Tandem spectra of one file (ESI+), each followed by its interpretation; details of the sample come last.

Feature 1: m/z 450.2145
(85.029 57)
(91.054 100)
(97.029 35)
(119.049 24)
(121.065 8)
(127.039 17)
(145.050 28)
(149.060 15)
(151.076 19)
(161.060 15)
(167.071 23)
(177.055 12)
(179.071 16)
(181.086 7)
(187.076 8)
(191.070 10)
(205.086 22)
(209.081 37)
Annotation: Best ion formula, uncertain: C23H32NO8+. Confidence 0.63. It comes off at 7.9 min.
Annotated peaks: 85.029 C4H5O2+; 91.054 C7H7+; 97.029 C5H5O2+; 119.049 C8H7O+; 121.065 C8H9O+; 127.039 C6H7O3+; 145.050 C6H9O4+; 149.060 C9H9O2+; 151.076 C9H11O2+; 161.060 C10H9O2+; 167.071 C9H11O3+; 177.055 C10H9O3+; 179.071 C10H11O3+; 181.086 C10H13O3+; 187.076 C12H11O2+; 191.070 C11H11O3+; 205.086 C12H13O3+; 209.081 C11H13O4+

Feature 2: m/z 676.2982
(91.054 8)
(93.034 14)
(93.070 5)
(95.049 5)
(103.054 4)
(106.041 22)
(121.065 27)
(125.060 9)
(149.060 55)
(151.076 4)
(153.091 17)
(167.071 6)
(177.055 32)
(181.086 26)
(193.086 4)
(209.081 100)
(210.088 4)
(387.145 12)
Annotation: C34H46NO13+; most likely C34H42O13 as [M+NH4]+. No structure assigned. Confidence 0.82. It comes off at 8.2 min.
Annotated peaks: 91.054 C7H7+; 93.034 C6H5O+; 93.070 C7H9+; 95.049 C6H7O+; 106.041 C7H6O+•; 121.065 C8H9O+; 125.060 C7H9O2+; 149.060 C9H9O2+; 153.091 C9H13O2+; 167.071 C9H11O3+; 177.055 C10H9O3+; 181.086 C10H13O3+; 209.081 C11H13O4+; 387.145 C21H23O7+

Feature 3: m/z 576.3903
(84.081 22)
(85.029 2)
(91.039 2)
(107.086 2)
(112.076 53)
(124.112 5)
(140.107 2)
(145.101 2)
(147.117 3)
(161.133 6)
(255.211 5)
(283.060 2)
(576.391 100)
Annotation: Best ion formula, uncertain: C33H54NO7+. Confidence 0.76. It comes off at 8.3 min.
Annotated peaks: 84.081 C5H10N+; 85.029 C4H5O2+; 112.076 C6H10NO+; 124.112 C8H14N+; 147.117 C11H15+; 161.133 C12H17+; 255.211 C19H27+; 283.060 C16H11O5+; 576.391 precursor

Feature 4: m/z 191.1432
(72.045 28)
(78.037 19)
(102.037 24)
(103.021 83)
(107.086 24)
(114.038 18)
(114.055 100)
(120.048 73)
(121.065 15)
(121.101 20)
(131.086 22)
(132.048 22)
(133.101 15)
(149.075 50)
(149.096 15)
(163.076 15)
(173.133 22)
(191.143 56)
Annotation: Composition C13H19O+; not identified further. Much of the strong signal is not assigned to this ion. It comes off at 8.3 min.

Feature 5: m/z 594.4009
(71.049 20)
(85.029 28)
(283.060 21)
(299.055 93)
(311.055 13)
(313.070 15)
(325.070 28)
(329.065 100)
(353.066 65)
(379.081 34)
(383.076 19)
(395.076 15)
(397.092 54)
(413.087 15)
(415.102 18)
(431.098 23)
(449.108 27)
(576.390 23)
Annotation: Best ion formula, uncertain: C33H56NO8+. This scan alone may not settle the call. Much of the strong signal is not assigned to this ion. It comes off at 8.3 min.

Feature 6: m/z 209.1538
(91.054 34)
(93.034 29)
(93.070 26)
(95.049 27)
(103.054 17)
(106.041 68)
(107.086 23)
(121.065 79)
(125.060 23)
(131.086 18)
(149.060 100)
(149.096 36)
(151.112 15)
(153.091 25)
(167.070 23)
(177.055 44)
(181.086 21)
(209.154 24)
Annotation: C13H21O2+; most likely C13H20O2 as [M+H]+. No structure assigned. Confidence 0.81. It comes off at 8.3 min.
Annotated peaks: 91.054 C7H7+; 93.034 C6H5O+; 93.070 C7H9+; 95.049 C6H7O+; 103.054 C8H7+; 106.041 C7H6O+•; 107.086 C8H11+; 121.065 C8H9O+ (loss of C5H12O); 125.060 C7H9O2+ (loss of C6H12); 131.086 C10H11+ (loss of C3H10O2); 149.096 C10H13O+ (loss of C3H8O); 151.112 C10H15O+ (loss of C3H6O); 153.091 C9H13O2+ (loss of C4H8); 209.154 precursor
Chance of each structure for C13H20O2 [M+H]+: CC(=O)C=CC12OC1(C)CCCC2(C)C (0.10); hydroxy-beta-ionone, CC(=O)C=CC1=C(C)CC(O)CC1(C)C (0.06); other (0.84)

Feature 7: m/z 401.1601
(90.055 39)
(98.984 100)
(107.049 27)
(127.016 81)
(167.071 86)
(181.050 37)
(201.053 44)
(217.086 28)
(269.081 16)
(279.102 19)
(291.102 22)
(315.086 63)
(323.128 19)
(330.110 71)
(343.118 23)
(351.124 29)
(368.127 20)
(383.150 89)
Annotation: Best ion formula, uncertain: C22H25O7+. Confidence 0.86. It comes off at 8.6 min.
Annotated peaks: 107.049 C7H7O+; 167.071 C9H11O3+; 181.050 C9H9O4+; 217.086 C13H13O3+; 269.081 C16H13O4+; 279.102 C18H15O3+; 291.102 C19H15O3+; 315.086 C17H15O6+ (loss of C5H10O); 323.128 C20H19O4+ (loss of C2H6O3); 330.110 C18H18O6+•; 343.118 C19H19O6+ (loss of C3H6O); 351.124 C21H19O5+ (loss of CH6O2); 368.127 C21H20O6+•; 383.150 C22H23O6+ (loss of H2O)
Chance of each structure for C22H26O8 [M+H-H2O]+: syringaresinol, COc1cc(C2OCC3C(c4cc(OC)c(O)c(OC)c4)OCC23)cc(OC)c1O (0.30); other (0.70)

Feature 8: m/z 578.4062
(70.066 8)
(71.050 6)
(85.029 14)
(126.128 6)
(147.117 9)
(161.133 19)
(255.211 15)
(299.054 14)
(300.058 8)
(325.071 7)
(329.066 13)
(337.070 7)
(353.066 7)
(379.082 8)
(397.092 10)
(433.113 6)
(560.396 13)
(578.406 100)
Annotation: Best ion formula, uncertain: C33H56NO7+. It comes off at 8.7 min.

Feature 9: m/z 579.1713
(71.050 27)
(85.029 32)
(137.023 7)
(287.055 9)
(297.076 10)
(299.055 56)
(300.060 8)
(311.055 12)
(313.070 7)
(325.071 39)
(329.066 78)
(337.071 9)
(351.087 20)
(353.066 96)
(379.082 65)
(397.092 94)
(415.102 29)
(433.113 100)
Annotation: Tentatively CC1OC(OC2C(c3c(O)cc4oc(-c5ccc(O)c(O)c5)cc(=O)c4c3O)OC(C)C(O)C2O)C(O)C(O)C1O or a related isomer (C27H30O14, [M+H]+). Likely class: Flavonoids. Confidence 0.52. It comes off at 8.9 min.
Annotated peaks: 71.050 C4H7O+; 85.029 C4H5O2+; 137.023 C7H5O3+; 287.055 C15H11O6+; 297.076 C17H13O5+; 299.055 C16H11O6+; 311.055 C17H11O6+; 313.070 C17H13O6+; 325.071 C18H13O6+; 329.066 C17H13O7+; 337.071 C19H13O6+; 351.087 C20H15O6+; 353.066 C19H13O7+; 397.092 C21H17O8+; 415.102 C21H19O9+; 433.113 C21H21O10+
Chance of each structure for C27H30O14 [M+H]+: CC1OC(OC2C(c3c(O)cc4oc(-c5ccc(O)c(O)c5)cc(=O)c4c3O)OC(C)C(O)C2O)C(O)C(O)C1O (0.24); other (0.76)

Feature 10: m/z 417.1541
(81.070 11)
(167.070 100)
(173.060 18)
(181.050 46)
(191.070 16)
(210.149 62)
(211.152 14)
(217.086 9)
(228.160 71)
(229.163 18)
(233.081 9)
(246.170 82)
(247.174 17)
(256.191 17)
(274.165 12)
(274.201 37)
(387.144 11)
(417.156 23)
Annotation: C22H25O8+; most likely C22H24O8 as [M+H]+. No structure assigned. Much of the strong signal is not assigned to this ion. It comes off at 8.9 min.

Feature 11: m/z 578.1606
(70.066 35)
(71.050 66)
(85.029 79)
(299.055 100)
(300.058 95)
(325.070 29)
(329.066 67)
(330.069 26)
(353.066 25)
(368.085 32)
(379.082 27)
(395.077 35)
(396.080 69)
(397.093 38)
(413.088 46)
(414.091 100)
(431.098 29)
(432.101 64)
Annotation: Mass differences fit C6H10O4 to 432.101. By mass alone: 85.029 C4H5O2+, 71.050 C4H7O+, 70.066 C4H8N+. Commonly read as 70.066 (proline immonium), though other structures fit. No formula scored well. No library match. It comes off at 8.9 min.

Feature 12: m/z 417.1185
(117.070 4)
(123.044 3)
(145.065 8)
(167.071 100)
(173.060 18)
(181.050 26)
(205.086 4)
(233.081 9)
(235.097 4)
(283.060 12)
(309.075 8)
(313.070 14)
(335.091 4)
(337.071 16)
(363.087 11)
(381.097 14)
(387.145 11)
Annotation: Tentatively CC1OC(c2c(O)cc3oc(-c4ccc(O)cc4)cc(=O)c3c2O)C(O)C(O)C1O or a related isomer (C21H20O9, [M+H]+). Confidence 0.51. It comes off at 9.1 min.
Annotated peaks: 145.065 C10H9O+; 167.071 C9H11O3+; 173.060 C11H9O2+; 181.050 C9H9O4+; 233.081 C13H13O4+; 283.060 C16H11O5+; 309.075 C18H13O5+; 313.070 C17H13O6+; 337.071 C19H13O6+ (loss of C2H8O3); 363.087 C21H15O6+ (loss of 3 H2O); 381.097 C21H17O7+ (loss of 2 H2O)
Chance of each structure for C21H20O9 [M+H]+: CC1OC(c2c(O)cc3oc(-c4ccc(O)cc4)cc(=O)c3c2O)C(O)C(O)C1O (0.35); other (0.65)

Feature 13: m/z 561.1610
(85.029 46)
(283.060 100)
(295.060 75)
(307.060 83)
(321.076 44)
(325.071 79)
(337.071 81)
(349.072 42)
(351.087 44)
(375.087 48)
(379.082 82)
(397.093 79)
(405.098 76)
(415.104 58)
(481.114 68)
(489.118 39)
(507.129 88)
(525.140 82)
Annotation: Likely cassiaoccidentalin A, CC1OC(c2c(O)cc3oc(-c4ccc(O)cc4)cc(=O)c3c2O)C(OC2OC(C)C(O)C(O)C2O)C(=O)C1O or a close isomer (C27H28O13, [M+H]+). Likely class: Flavonoids. Confidence 0.72. It comes off at 9.1 min.
Annotated peaks: 85.029 C4H5O2+; 283.060 C16H11O5+; 295.060 C17H11O5+; 307.060 C18H11O5+; 321.076 C19H13O5+; 325.071 C18H13O6+; 337.071 C19H13O6+; 349.072 C20H13O6+; 351.087 C20H15O6+; 379.082 C21H15O7+; 397.093 C21H17O8+; 415.104 C21H19O9+; 481.114 C25H21O10+ (loss of C2H8O3); 489.118 C27H21O9+ (loss of H8O4); 507.129 C27H23O10+ (loss of 3 H2O); 525.140 C27H25O11+ (loss of 2 H2O)

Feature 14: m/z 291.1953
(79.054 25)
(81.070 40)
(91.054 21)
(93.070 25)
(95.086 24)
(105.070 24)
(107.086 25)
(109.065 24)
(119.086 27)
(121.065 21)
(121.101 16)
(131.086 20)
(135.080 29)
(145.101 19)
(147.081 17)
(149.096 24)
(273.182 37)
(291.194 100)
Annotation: By mass alone: 149.096 C10H13O+, 145.101 C11H13+, 131.086 C10H11+, 121.065 C8H9O+, 119.086 C9H11+, 109.065 C7H9O+, 107.086 C8H11+, 105.070 C8H9+, 95.086 C7H11+, 93.070 C7H9+, 91.054 C7H7+, 81.070 C6H9+, 79.054 C6H7+. Commonly read as 91.054 (benzyl or tropylium), though other structures fit. No formula scored well. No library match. It comes off at 9.1 min.

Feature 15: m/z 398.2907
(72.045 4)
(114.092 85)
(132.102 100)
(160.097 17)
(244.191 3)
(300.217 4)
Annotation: Composition C22H40NO5+; not identified further. This scan alone may not settle the call. Confidence 0.95. It comes off at 9.2 min.
Annotated peaks: 114.092 C6H12NO+; 132.102 C6H14NO2+; 160.097 C7H14NO3+

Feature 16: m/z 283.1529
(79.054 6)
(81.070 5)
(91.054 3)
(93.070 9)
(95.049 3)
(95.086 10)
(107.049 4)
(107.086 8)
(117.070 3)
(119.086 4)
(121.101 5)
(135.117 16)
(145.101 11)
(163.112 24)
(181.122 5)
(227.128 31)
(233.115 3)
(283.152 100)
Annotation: Candidate ion formulas, none certain: C15H23O5+ (94% of fragment height). If C15H23O5+: peaks explained: 227.128 C12H19O4+, 181.122 C11H17O2+, 163.112 C11H15O+, 145.101 C11H13+, 135.117 C10H15+, 119.086 C9H11+, 117.070 C9H9+, 107.086 C8H11+, 107.049 C7H7O+, 95.086 C7H11+, 95.049 C6H7O+, 93.070 C7H9+, 91.054 C7H7+, 81.070 C6H9+, 79.054 C6H7+. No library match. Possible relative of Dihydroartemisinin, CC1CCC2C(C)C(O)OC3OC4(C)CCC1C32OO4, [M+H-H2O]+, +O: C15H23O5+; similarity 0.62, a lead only. It comes off at 9.3 min.

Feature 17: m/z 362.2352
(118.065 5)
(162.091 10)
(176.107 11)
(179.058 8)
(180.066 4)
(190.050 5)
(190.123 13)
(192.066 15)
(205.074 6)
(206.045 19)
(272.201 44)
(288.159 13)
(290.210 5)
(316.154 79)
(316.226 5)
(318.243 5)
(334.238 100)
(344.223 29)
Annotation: Best ion formula, uncertain: C21H32NO4+. Confidence 0.79. It comes off at 9.3 min.
Annotated peaks: 118.065 C8H8N+; 162.091 C10H12NO+; 176.107 C11H14NO+; 180.066 C9H10NO3+; 190.050 C10H8NO3+; 190.123 C12H16NO+; 192.066 C10H10NO3+; 206.045 C10H8NO4+; 272.201 C18H26NO+ (loss of C3H6O3); 288.159 C17H22NO3+ (loss of C4H10O); 316.226 C20H30NO2+ (loss of CH2O2); 318.243 C20H32NO2+ (loss of CO2); 334.238 C20H32NO3+ (loss of CO); 344.223 C21H30NO3+ (loss of H2O)

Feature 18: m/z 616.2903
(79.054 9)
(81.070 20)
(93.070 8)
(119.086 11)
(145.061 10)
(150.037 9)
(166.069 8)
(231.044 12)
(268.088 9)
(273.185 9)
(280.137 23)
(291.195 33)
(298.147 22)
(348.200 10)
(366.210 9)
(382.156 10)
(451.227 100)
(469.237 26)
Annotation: Best ion formula, uncertain: C28H46N3O10S+. This scan alone may not settle the call. Confidence 0.76. It comes off at 9.6 min.
Annotated peaks: 79.054 C6H7+; 81.070 C6H9+; 93.070 C7H9+; 119.086 C9H11+; 145.061 C5H9N2O3+; 150.037 C8H8NS+; 166.069 C9H12NS+; 268.088 C18H10N3+; 273.185 C18H25O2+; 280.137 C15H22NO2S+; 291.195 C18H27O3+; 298.147 C15H24NO3S+; 348.200 C20H30NO2S+; 366.210 C20H32NO3S+; 451.227 C23H35N2O5S+; 469.237 C23H37N2O6S+

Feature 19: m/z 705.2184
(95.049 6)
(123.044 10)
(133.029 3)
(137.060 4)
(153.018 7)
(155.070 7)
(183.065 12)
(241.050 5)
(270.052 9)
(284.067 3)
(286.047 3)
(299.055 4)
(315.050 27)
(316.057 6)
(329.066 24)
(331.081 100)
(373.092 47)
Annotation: Candidate ion formulas, none certain: C37H37O14+ (100% of fragment height). Top candidate: [M+H]+ of C37H36O14. If C37H37O14+: main product ions: 373.092 C19H17O8+, 331.081 C17H15O7+, 329.066 C17H13O7+, 315.050 C16H11O7+, 241.050 C14H9O4+, 183.065 C9H11O4+, 155.070 C8H11O3+, 153.018 C7H5O4+, 137.060 C8H9O2+, 123.044 C7H7O2+, 95.049 C6H7O+. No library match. It comes off at 9.7 min.

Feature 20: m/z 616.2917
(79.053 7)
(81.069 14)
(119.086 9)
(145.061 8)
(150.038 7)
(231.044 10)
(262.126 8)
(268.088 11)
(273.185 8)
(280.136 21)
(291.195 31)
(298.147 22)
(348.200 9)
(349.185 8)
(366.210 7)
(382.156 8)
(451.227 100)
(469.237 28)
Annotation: Best ion formula, uncertain: C28H46N3O10S+. Confidence 0.77. It comes off at 9.7 min.
Annotated peaks: 79.053 C6H7+; 81.069 C6H9+; 119.086 C9H11+; 145.061 C5H9N2O3+; 150.038 C8H8NS+; 262.126 C15H20NOS+; 268.088 C18H10N3+; 273.185 C18H25O2+; 280.136 C15H22NO2S+; 291.195 C18H27O3+; 298.147 C15H24NO3S+; 348.200 C20H30NO2S+; 366.210 C20H32NO3S+; 451.227 C23H35N2O5S+; 469.237 C23H37N2O6S+

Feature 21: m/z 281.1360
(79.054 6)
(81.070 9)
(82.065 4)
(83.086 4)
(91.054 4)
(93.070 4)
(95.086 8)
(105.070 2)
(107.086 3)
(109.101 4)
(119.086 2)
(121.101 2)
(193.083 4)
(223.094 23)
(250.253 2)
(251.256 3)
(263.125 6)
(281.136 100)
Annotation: Best ion formula, uncertain: C13H22NaO5+. Confidence 0.60. It comes off at 9.9 min.
Annotated peaks: 79.054 C6H7+; 81.070 C6H9+; 83.086 C6H11+; 91.054 C7H7+; 93.070 C7H9+; 95.086 C7H11+; 105.070 C8H9+; 107.086 C8H11+; 109.101 C8H13+; 119.086 C9H11+; 193.083 C9H14NaO3+ (loss of C4H8O2); 223.094 C10H16NaO4+ (loss of C3H6O); 263.125 C13H20NaO4+ (loss of H2O); 281.136 precursor

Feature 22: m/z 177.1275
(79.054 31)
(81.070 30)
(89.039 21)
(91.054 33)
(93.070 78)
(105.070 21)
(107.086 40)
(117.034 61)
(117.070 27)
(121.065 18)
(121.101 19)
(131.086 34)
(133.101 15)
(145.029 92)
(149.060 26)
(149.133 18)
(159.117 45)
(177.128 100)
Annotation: Composition C12H17O+; not identified further. Confidence 1.00. It comes off at 10.1 min.
Annotated peaks: 79.054 C6H7+ (loss of C6H10O); 81.070 C6H9+ (loss of C6H8O); 89.039 C7H5+ (loss of C5H12O); 91.054 C7H7+ (loss of C5H10O); 93.070 C7H9+ (loss of C5H8O); 105.070 C8H9+ (loss of C4H8O); 107.086 C8H11+ (loss of C4H6O); 117.070 C9H9+ (loss of C3H8O); 121.065 C8H9O+ (loss of C4H8); 131.086 C10H11+ (loss of C2H6O); 133.101 C10H13+ (loss of C2H4O); 149.133 C11H17+ (loss of CO); 159.117 C12H15+ (loss of H2O); 177.128 precursor

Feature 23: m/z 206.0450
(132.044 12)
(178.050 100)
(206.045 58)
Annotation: [M+H]+ of C10H7NO4; best candidate, uncertain: xanthurenic acid, O=C(O)c1cc(O)c2cccc(O)c2n1. Likely class: Quinolines and derivatives. Confidence 0.65. It comes off at 10.2 min.
Annotated peaks: 132.044 C8H6NO+ (loss of C2H2O3); 178.050 C9H8NO3+ (loss of CO); 206.045 precursor
Chance of each structure for C10H7NO4 [M+H]+: xanthurenic acid, O=C(O)c1cc(O)c2cccc(O)c2n1 (0.65); 6-hydroxykynurenic acid, O=C(O)c1cc(=O)c2cc(O)ccc2[nH]1 (0.04); (8-hydroxy-4-oxo-1H-quinolin-2-yl) formate, O=COc1cc(=O)c2cccc(O)c2[nH]1 (0.03); other (0.28)

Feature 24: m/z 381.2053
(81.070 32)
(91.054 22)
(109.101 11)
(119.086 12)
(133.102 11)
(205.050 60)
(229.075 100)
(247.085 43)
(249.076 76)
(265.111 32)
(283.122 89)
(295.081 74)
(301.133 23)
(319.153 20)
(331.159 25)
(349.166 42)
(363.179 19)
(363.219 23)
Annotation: C22H30NaO4+; most likely C22H30O4 as [M+Na]+. No structure assigned. It comes off at 10.3 min.

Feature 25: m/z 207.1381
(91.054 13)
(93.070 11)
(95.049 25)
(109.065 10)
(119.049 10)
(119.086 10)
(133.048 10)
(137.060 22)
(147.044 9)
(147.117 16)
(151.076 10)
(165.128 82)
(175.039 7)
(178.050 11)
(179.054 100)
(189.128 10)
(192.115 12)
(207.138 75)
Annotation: Composition C13H19O2+; not identified further. Confidence 0.98. It comes off at 10.4 min.
Annotated peaks: 91.054 C7H7+; 93.070 C7H9+; 95.049 C6H7O+; 109.065 C7H9O+ (loss of C6H10O); 119.049 C8H7O+ (loss of C5H12O); 119.086 C9H11+ (loss of C4H8O2); 137.060 C8H9O2+ (loss of C5H10); 147.117 C11H15+ (loss of C2H4O2); 151.076 C9H11O2+ (loss of C4H8); 165.128 C11H17O+ (loss of C2H2O); 189.128 C13H17O+ (loss of H2O); 192.115 C12H16O2+•; 207.138 precursor

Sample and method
Species named by the depositors: Solanum lycopersicum
Acquired on: Q Exactive
Method: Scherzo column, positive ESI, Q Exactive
Extract: methanol-water (1:1)
Project: Tomato Endophyte Positive Mode
Keywords: Tomato, Endophyte
Accession: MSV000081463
